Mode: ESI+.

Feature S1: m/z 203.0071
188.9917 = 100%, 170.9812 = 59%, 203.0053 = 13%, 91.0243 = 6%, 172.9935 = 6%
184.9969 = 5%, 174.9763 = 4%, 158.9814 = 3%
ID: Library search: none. Candidate ion formulas, none certain: C3H12N2O2PS2+ (62% of fragment height). Losses from the precursor: CH4O to 170.9812. It comes off at 2.0 min.

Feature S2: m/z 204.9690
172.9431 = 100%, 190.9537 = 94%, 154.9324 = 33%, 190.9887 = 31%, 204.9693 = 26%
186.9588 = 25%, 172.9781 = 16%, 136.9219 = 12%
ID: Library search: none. Formula: undetermined. Losses from the precursor: H2O to 186.9588, CH4O to 172.9431. It comes off at 2.0 min.

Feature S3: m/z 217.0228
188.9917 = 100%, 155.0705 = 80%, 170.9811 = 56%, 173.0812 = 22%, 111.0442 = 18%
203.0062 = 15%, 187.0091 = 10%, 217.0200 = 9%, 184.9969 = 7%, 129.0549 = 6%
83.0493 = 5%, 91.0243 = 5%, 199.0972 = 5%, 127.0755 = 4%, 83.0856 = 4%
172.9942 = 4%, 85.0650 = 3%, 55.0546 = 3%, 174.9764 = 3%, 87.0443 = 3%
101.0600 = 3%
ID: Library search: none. Formula: undetermined. Losses from the precursor: C2H4 to 188.9917, C2H6O to 170.9811. It comes off at 2.0 min.

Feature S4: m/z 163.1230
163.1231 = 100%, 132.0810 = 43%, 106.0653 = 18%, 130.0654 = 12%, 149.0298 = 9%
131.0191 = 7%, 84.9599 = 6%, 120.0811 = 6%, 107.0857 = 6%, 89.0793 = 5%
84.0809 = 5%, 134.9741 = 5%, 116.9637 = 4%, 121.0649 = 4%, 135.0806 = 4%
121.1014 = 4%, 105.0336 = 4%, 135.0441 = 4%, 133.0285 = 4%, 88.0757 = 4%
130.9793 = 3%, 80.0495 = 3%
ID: Fragment formulas: 132.0810 C9H10N+, 121.1014 C9H13+, 120.0811 C8H10N+, 107.0857 C8H11+, 106.0653 C7H8N+, 84.0809 C5H10N+. [M+H]+ of C10H14N2; best candidate, uncertain: Metanicotine, CNCCC=Cc1cccnc1. Likely class: Pyridines and derivatives. Estimated probability 0.58. It comes off at 2.3 min.
Chance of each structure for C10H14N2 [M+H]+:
- Metanicotine, CNCCC=Cc1cccnc1: 0.58
- not listed: 0.42

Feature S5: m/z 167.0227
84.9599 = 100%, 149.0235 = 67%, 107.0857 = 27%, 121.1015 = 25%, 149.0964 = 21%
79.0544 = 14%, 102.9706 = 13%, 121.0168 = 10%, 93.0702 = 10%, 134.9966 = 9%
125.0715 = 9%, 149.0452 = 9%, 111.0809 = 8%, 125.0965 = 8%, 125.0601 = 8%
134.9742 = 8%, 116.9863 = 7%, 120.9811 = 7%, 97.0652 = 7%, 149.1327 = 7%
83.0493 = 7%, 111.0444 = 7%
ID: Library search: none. Formula: undetermined. Losses from the precursor: CH2O2 to 121.0168. It comes off at 2.4 min.

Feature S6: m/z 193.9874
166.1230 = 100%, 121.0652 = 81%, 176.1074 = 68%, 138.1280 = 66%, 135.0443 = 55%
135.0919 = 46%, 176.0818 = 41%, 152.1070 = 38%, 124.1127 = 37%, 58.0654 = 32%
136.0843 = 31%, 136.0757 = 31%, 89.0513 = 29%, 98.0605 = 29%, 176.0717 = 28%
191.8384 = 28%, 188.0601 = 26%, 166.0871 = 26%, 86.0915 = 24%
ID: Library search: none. Formula: undetermined. It comes off at 2.9 min.

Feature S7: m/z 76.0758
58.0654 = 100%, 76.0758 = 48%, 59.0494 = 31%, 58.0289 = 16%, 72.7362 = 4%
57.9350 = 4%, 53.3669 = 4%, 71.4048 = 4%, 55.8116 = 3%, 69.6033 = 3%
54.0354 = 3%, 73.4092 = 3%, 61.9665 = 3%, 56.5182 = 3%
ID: Assigned ions: 59.0494 C3H7O+, 58.0654 C3H8N+. Ion C3H10NO+, likely [M+H]+ of C3H9NO; structure open. Likely class: Organonitrogen compounds. Estimated probability 0.97. It comes off at 3.3 min.
Chance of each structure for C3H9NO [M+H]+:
- Alaninol, CC(N)CO: 0.36
- 3-Amino-1-propanol, NCCCO: 0.06
- 1-Amino-2-propanol, CC(O)CN: 0.04
- not listed: 0.54

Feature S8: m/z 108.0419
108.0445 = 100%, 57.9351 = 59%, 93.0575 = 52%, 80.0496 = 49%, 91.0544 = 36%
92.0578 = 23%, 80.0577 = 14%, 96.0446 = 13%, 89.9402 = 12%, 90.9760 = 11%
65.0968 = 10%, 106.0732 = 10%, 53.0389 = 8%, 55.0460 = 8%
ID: Ion C6H6NO+, likely [M+H]+ of C6H5NO; structure open. It comes off at 3.5 min.

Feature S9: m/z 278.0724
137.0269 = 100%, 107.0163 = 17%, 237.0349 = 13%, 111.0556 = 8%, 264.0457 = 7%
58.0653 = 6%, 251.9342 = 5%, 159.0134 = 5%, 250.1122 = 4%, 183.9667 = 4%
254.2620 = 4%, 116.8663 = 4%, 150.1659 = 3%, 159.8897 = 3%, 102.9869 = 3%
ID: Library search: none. Formula: undetermined. Fragments with one fitting formula: 111.0556 C5H7N2O+, 58.0653 C3H8N+. It comes off at 5.0 min.

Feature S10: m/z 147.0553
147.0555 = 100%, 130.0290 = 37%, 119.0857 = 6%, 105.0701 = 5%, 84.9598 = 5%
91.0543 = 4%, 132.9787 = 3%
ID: Ion C8H7N2O+, likely [M+H]+ of C8H6N2O; structure open. Estimated probability 0.71. It comes off at 5.3 min.

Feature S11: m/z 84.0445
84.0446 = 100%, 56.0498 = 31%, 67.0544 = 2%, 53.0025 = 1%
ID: Ion C4H6NO+, likely [M+H]+ of C4H5NO; structure open. Estimated probability 0.80. It comes off at 5.4 min.

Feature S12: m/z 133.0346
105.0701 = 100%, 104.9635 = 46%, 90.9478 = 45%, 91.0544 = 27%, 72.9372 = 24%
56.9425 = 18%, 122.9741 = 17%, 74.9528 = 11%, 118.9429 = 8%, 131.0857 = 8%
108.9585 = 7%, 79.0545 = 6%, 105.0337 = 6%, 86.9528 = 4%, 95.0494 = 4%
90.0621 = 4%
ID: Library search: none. Formula: undetermined. It comes off at 6.4 min.

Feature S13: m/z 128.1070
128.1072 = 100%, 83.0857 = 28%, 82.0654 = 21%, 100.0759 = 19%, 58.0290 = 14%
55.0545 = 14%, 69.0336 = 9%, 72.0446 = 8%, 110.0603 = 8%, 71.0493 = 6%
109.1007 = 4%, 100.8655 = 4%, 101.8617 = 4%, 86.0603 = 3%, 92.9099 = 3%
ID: Fragments: 100.0759 C5H10NO+, 83.0857 C6H11+, 82.0654 C5H8N+. Ion C7H14NO+, likely [M+H]+ of C7H13NO; structure open. Estimated probability 0.81. It comes off at 6.6 min.

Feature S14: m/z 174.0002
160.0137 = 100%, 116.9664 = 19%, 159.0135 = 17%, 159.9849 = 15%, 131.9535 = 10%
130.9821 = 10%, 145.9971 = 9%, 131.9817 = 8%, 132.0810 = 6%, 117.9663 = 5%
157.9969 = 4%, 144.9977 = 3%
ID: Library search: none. Formula: undetermined. Losses from the precursor: C3H6 to 131.9535. It comes off at 6.9 min.

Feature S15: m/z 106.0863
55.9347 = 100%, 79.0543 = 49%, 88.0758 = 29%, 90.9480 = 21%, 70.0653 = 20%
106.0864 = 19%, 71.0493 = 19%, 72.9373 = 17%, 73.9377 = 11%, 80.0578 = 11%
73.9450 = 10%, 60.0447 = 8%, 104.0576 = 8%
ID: Ion C4H12NO2+, likely [M+H]+ of C4H11NO2; structure open. It comes off at 7.6 min.

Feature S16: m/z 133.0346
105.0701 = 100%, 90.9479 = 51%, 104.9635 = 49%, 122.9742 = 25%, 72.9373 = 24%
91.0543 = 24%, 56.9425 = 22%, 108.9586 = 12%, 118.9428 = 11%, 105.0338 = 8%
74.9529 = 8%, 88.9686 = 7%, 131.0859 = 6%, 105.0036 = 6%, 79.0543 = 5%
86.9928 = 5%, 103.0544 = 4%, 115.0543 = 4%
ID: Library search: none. Formula: undetermined. It comes off at 8.3 min.

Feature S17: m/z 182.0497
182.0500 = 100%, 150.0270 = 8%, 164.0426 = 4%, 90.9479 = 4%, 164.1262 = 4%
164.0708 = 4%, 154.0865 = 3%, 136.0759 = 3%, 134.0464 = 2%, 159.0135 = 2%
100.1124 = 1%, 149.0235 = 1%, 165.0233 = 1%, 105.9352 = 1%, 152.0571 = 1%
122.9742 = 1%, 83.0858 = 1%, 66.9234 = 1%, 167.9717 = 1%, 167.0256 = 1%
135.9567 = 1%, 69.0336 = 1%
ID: Tentative composition C6H8N5S+. The call may need more than this one scan. It comes off at 9.2 min.

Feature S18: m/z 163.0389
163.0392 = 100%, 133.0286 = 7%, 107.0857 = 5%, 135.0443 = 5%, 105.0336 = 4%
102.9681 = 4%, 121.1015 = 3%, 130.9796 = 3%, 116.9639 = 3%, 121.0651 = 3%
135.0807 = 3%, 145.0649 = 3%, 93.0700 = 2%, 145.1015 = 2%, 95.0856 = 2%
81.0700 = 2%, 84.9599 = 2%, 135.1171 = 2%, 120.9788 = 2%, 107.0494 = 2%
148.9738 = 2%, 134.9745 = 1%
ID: Peaks explained: 135.0443 C8H7O2+, 133.0286 C8H5O2+, 107.0494 C7H7O+, 105.0336 C7H5O+. The ion is C9H7O3+. It comes off at 9.8 min.

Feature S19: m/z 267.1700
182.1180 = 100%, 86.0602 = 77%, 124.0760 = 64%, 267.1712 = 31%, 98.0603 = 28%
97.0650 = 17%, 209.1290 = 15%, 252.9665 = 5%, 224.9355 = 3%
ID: Ion C14H23N2O3+, likely [M+H]+ of C14H22N2O3; structure open. Estimated probability 0.76. It comes off at 10.5 min.

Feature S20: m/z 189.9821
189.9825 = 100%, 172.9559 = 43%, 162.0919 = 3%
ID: Tentative composition C7H6Cl2NO+. The call may need more than this one scan. Estimated probability 0.76. It comes off at 11.1 min.

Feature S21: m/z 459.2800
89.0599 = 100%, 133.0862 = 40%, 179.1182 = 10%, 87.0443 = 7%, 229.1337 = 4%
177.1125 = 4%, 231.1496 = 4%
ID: [M+H]+ of C20H42O11, probably decaethylene glycol, OCCOCCOCCOCCOCCOCCOCCOCCOCCOCCO. Likely class: Organooxygen compounds. Estimated probability 0.90. It comes off at 12.3 min.
Chance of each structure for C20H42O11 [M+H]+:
- decaethylene glycol, OCCOCCOCCOCCOCCOCCOCCOCCOCCOCCO: 0.90
- not listed: 0.10

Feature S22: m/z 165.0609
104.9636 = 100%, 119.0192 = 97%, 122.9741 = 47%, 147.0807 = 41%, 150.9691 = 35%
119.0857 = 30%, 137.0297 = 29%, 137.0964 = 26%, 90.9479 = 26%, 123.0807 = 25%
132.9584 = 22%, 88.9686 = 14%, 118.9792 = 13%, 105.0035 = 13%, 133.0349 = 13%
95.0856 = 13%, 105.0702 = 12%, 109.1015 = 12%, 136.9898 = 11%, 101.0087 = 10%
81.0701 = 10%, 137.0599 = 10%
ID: Reads as magnesium adduct ion (MgC4H13O5+). Estimated probability 0.79. It comes off at 12.6 min.

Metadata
MS platform: Q Exactive HF
Study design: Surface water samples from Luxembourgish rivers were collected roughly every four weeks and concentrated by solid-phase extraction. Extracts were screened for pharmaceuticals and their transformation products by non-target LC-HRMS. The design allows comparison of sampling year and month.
Method: LC-HRMS Q Exactive HF, positive mode
Extract: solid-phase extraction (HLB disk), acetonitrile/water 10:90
Setting: river, Luxembourg monitoring
Material: river surface water
Project: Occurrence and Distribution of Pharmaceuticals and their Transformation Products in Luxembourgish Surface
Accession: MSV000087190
